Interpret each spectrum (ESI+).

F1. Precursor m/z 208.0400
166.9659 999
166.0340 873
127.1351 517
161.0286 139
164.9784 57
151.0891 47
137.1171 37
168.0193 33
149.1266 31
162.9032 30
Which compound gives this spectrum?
Reads as inorganic or metal-containing ion. A better scan would help confirm this. Estimated probability 0.78. Observed at 24.3 min.

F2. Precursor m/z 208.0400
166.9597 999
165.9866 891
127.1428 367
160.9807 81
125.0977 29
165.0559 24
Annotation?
Reads as inorganic or metal-containing ion. A better scan would help confirm this. Estimated probability 0.78. Observed at 24.3 min.

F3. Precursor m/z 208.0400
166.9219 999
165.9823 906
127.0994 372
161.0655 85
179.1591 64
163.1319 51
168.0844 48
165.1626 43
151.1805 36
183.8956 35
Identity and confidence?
Reads as inorganic or metal-containing ion. A better scan would help confirm this. Estimated probability 0.78. Observed at 24.3 min.

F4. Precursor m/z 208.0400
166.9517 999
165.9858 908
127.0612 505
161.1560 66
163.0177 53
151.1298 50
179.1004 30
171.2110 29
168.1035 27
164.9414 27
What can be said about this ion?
Reads as inorganic or metal-containing ion. A better scan would help confirm this. Estimated probability 0.78. Observed at 24.3 min.

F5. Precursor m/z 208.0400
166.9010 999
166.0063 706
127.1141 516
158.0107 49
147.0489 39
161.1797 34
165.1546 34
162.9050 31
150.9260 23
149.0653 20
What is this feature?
Reads as inorganic or metal-containing ion. A better scan would help confirm this. Estimated probability 0.78. Observed at 24.3 min.

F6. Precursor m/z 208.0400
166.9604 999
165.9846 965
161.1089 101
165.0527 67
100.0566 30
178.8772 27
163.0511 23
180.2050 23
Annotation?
Reads as inorganic or metal-containing ion. A better scan would help confirm this. Estimated probability 0.78. Observed at 24.4 min.

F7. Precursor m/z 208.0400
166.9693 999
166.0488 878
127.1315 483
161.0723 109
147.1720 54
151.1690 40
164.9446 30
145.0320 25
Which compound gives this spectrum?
Reads as inorganic or metal-containing ion. A better scan would help confirm this. Estimated probability 0.78. Observed at 24.4 min.

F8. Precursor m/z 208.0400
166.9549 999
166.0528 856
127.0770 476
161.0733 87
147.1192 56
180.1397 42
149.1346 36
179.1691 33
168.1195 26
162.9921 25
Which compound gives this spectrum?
Reads as inorganic or metal-containing ion. A better scan would help confirm this. Estimated probability 0.78. Observed at 24.5 min.

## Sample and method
Organism: Thalassiosira pseudonana
Acquired on: Thermo Scientific LTQ FT Ultra
Preparation in this study: Extracts reconstituted in 90:10 water:acetonitrile; reverse-phase Synergi Fusion-RP column; LTQ FT Ultra, ESI positive, m/z 100-1000.
Sample: method: reverse phase LC, LTQ FT Ultra, ESI positive; extract: 90:10 water:acetonitrile
Data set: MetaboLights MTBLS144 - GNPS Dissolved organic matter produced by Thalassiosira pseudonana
